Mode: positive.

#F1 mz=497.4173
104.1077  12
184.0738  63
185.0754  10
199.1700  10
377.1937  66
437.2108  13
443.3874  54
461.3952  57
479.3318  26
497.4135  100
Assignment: Neutral losses: 3 H2O to 443.3874. Fragments with one fitting formula: 104.1077 C5H14NO+. Often a marker: 104.1077 (choline); isomers are possible. Eluted at 2.1 min.

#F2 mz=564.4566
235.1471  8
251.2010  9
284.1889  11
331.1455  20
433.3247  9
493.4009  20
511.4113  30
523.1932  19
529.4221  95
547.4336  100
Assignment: Ranked ion formulas (unconfirmed): C29H62N3O7+, score 0.11. Neutral losses: NH3 to 547.4336, H2O + NH3 to 529.4221. Eluted at 2.3 min.

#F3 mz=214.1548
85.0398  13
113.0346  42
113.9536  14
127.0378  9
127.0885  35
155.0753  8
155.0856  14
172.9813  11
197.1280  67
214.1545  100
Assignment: Ion formula probably C10H20N3O2+. This ion alone may not settle the call. Confidence 0.51. Eluted at 2.9 min.
Assigned peaks: 85.0398 C3H5N2O+ (loss of C7H15NO); 113.0346 C4H5N2O2+ (loss of C6H15N); 197.1280 C10H17N2O2+ (loss of NH3); 214.1545 C10H20N3O2+ (precursor)

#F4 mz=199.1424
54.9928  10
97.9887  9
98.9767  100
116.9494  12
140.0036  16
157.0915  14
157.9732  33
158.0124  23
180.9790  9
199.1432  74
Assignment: Ion formula probably C10H19N2O2+. This spectrum alone may not be enough to confirm it. Some main peaks are unassigned, so the spectrum may be mixed. Eluted at 3.0 min.

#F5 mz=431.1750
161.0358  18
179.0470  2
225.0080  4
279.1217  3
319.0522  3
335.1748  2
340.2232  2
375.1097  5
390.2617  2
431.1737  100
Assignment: Ion formula probably C20H33O6P2+. Confidence 0.53. Eluted at 3.2 min.
Structure candidates for C20H32O6P2 [M+H]+, most likely first: COP1OCC2(CO1)COP(Oc1ccc(C(C)(C)C)cc1C(C)(C)C)OC2 (in silico): 17%; not listed: 83%
Assigned peaks: 161.0358 C6H10O3P+; 225.0080 C6H11O5P2+; 431.1737 C20H33O6P2+ (precursor)

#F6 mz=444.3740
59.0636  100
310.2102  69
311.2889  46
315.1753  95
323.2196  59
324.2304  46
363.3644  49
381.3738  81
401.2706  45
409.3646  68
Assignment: Not annotated. Eluted at 3.3 min.

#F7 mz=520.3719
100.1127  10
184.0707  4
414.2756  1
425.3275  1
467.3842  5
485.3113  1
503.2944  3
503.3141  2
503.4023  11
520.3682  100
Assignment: Fragments with one fitting formula: 100.1127 C6H14N+. Eluted at 3.3 min.

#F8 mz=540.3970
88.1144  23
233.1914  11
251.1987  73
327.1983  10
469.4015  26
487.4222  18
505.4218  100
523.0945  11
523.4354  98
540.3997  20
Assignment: No confident match or formula. Eluted at 3.3 min.

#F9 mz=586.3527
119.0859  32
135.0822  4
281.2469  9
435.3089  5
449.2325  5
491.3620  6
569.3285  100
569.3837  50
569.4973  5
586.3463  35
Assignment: Neutral losses: NH3 to 569.3285. Fragments with one fitting formula: 119.0859 C9H11+. Eluted at 3.6 min.

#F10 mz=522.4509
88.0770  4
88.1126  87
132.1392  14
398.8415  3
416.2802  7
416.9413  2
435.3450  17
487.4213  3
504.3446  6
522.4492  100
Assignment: Ranked ion formulas (unconfirmed): C32H60NO4+, score 0.69. Fragments with one fitting formula: 132.1392 C7H18NO+, 88.1126 C5H14N+. Eluted at 4.5 min.

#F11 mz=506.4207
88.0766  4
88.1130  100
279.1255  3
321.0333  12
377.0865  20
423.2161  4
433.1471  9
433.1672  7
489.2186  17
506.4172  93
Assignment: Ranked ion formulas (unconfirmed): C31H56NO4+, score 0.16. Fragments with one fitting formula: 88.1130 C5H14N+. Eluted at 4.6 min.

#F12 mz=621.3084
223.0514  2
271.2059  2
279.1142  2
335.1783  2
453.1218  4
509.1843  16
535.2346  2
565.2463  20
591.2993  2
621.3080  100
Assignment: Ion C33H51O7P2+, likely [M+H]+ of C33H50O7P2; structure open. Likely class: Benzene and substituted derivatives. Confidence 0.89. Eluted at 4.9 min.
Structure candidates for C33H50O7P2 [M+H]+, most likely first: CC(C)(C)c1ccc(OP2OCC3(CO2)COP(=O)(Oc2ccc(C(C)(C)C)cc2C(C)(C)C)OC3)c(C(C)(C)C)c1: 30%; CC(C)(C)c1ccc(OP2(=O)OCC3(CO2)COP(=O)(c2ccc(C(C)(C)C)cc2C(C)(C)C)OC3)c(C(C)(C)C)c1 (in silico): 4%; not listed: 66%
Assigned peaks: 223.0514 C11H12O3P+; 271.2059 C19H27O+; 453.1218 C21H27O7P2+ (loss of C12H24); 509.1843 C25H35O7P2+ (loss of C8H16); 535.2346 C28H41O6P2+ (loss of C5H10O); 565.2463 C29H43O7P2+ (loss of C4H8); 591.2993 C32H49O6P2+ (loss of CH2O); 621.3080 C33H51O7P2+ (precursor)

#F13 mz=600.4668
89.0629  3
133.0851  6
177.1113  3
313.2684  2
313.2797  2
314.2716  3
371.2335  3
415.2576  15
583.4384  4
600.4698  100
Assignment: Ion formula probably C30H66NO10+. This spectrum alone may not be enough to confirm it. Eluted at 5.2 min.

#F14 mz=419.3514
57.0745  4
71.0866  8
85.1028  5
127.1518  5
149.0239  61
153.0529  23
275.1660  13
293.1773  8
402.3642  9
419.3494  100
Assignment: Ion formula probably C27H47O3+. This spectrum alone may not be enough to confirm it. Eluted at 5.2 min.

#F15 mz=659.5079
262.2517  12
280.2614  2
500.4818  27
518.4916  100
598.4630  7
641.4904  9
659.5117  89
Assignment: A weak lead: PE-Cer 34:2;O2, C36H71N2O6P, [M+H]+. Confidence 0.52. Eluted at 5.4 min.
Assigned peaks: 262.2517 C18H32N+; 500.4818 C34H62NO+ (loss of C2H10NO5P); 518.4916 C34H64NO2+ (loss of C2H8NO4P); 598.4630 C34H65NO5P+ (loss of C2H7NO); 659.5117 C36H72N2O6P+ (precursor)

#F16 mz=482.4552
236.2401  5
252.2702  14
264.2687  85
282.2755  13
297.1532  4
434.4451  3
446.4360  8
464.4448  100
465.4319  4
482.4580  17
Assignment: A weak lead: Cer 30:1;O2, C30H59NO3, [M+H]+. Confidence 0.60. Eluted at 5.5 min.
Assigned peaks: 252.2702 C17H34N+; 264.2687 C18H34N+; 446.4360 C30H56NO+ (loss of 2 H2O); 464.4448 C30H58NO2+ (loss of H2O); 482.4580 C30H60NO3+ (precursor)

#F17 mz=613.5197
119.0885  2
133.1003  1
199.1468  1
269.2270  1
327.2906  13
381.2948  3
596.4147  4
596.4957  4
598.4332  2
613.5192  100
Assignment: Neutral losses: NH3 to 596.4957. Eluted at 5.5 min.

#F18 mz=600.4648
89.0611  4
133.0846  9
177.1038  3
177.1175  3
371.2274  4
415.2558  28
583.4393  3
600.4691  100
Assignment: Tentatively Polidocanol, CCCCCCCCCCCCOCCOCCOCCOCCOCCOCCOCCOCCOCCO or a related isomer (C30H62O10, [M+NH4]+). Likely class: Organooxygen compounds. Confidence 0.70. Eluted at 5.9 min.
Structure candidates for C30H62O10 [M+NH4]+, most likely first: Polidocanol, CCCCCCCCCCCCOCCOCCOCCOCCOCCOCCOCCOCCOCCO: 70%; not listed: 30%
Assigned peaks: 371.2274 C16H35O9+; 415.2558 C18H39O10+ (loss of C12H27N); 583.4393 C30H63O10+ (loss of NH3); 600.4691 C30H66NO10+ (precursor)

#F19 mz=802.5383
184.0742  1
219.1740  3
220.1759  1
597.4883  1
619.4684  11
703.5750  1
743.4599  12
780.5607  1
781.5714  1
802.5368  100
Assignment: Likely the lipid PC 36:5 (C44H78NO8P, [M+Na]+). Confidence 0.84. Eluted at 5.9 min.
Assigned peaks: 219.1740 C15H23O+; 743.4599 C41H69NaO8P+ (loss of C3H9N); 802.5368 C44H78NNaO8P+ (precursor)

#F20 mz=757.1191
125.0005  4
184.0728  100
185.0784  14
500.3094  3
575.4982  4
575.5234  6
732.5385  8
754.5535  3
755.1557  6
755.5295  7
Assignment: Ranked ion formulas (unconfirmed): C32H30NaO20+, score 0.17. Eluted at 6.4 min.

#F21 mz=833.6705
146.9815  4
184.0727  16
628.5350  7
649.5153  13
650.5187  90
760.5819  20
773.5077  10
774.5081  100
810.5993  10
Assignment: Ion formula probably C46H94N2O8P+. Eluted at 6.9 min.

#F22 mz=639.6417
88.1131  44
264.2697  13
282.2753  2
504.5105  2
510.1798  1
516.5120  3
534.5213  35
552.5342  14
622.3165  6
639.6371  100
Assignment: Ranked ion formulas (unconfirmed): C40H83N2O3+, score 0.19. Fragments with one fitting formula: 88.1131 C5H14N+. Eluted at 7.1 min.

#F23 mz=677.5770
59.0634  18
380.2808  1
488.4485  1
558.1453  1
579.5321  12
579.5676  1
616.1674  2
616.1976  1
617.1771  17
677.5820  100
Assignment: Ion formula probably C41H77N2O5+. This ion alone may not settle the call. Eluted at 7.7 min.

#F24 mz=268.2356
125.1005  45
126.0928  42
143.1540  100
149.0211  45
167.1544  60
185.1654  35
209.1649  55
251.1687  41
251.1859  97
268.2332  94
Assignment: Fragments with one fitting formula: 143.1540 C8H19N2+. Eluted at 7.9 min.

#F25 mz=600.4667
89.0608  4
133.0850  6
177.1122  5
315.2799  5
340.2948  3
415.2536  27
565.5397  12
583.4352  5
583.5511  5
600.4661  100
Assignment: Tentatively Polidocanol, CCCCCCCCCCCCOCCOCCOCCOCCOCCOCCOCCOCCOCCO or a related isomer (C30H62O10, [M+NH4]+). Likely class: Organooxygen compounds. Confidence 0.64. Eluted at 8.4 min.
Structure candidates for C30H62O10 [M+NH4]+, most likely first: Polidocanol, CCCCCCCCCCCCOCCOCCOCCOCCOCCOCCOCCOCCOCCO: 64%; CCCCCCOCCOCCOCCOCCOCCOCCOCCOCCOCCOCCCCCC: 3%; not listed: 33%
Assigned peaks: 89.0608 C4H9O2+; 133.0850 C6H13O3+; 177.1122 C8H17O4+; 415.2536 C18H39O10+ (loss of C12H27N); 600.4661 C30H66NO10+ (precursor)

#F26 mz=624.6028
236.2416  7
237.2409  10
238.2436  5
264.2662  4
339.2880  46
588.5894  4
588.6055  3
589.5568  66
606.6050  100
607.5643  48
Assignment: Reads as inorganic or metal-containing ion. Confidence 0.80. Eluted at 8.5 min.

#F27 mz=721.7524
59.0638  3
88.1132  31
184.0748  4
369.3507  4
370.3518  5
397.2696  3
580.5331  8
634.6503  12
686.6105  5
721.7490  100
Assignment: Ranked ion formulas (unconfirmed): C47H97N2O2+, score 0.35. Fragments with one fitting formula: 88.1132 C5H14N+. Eluted at 9.0 min.

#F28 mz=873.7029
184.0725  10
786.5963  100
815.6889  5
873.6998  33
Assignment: Ion C49H98N2O8P+, likely [M+NH4]+ of C49H94NO8P; structure open. Likely class: Glycerophospholipids. Confidence 0.82. Eluted at 9.0 min.
Assigned peaks: 184.0725 C5H15NO4P+; 786.5963 C44H85NO8P+ (loss of C5H13N); 815.6889 C48H96O7P+ (loss of CH2N2O); 873.6998 C49H98N2O8P+ (precursor)

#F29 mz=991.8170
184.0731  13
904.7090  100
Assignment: Ion formula probably C59H112N2O7P+. Eluted at 9.1 min.

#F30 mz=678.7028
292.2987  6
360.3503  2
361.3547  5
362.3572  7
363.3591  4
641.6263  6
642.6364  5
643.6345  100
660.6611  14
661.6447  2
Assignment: Reads as inorganic or metal-containing ion. Confidence 0.80. Eluted at 9.2 min.

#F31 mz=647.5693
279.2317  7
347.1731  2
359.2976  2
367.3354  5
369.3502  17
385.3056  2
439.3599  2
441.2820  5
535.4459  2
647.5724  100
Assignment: Likely the lipid CE 18:3 (C45H74O2, [M+H]+). This scan alone may not settle the call. Confidence 0.75. Eluted at 9.3 min.
Assigned peaks: 279.2317 C18H31O2+; 367.3354 C27H43+; 369.3502 C27H45+; 439.3599 C30H47O2+; 647.5724 C45H75O2+ (precursor)

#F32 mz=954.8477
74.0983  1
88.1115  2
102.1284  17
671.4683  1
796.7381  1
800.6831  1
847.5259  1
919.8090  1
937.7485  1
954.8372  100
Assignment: Ion formula probably C61H112NO6+. Confidence 0.77. Eluted at 10.0 min.
Assigned peaks: 796.7381 C49H98NO6+ (loss of C12H14)

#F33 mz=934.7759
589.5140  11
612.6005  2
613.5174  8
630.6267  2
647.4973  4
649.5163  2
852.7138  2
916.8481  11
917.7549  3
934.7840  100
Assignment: The ion is C60H104NO6+. Eluted at 10.2 min.

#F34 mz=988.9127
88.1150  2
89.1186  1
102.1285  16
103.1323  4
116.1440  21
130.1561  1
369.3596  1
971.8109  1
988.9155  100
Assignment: Ion formula probably C63H120NO6+. What was isolated is the M+2 isotope of that ion. Confidence 0.60. Eluted at 10.7 min.

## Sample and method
Source: Homo sapiens
Sample metadata: material: postmortem serum; method: positive mode; clinical group: control (non-SIDS death)
Dataset: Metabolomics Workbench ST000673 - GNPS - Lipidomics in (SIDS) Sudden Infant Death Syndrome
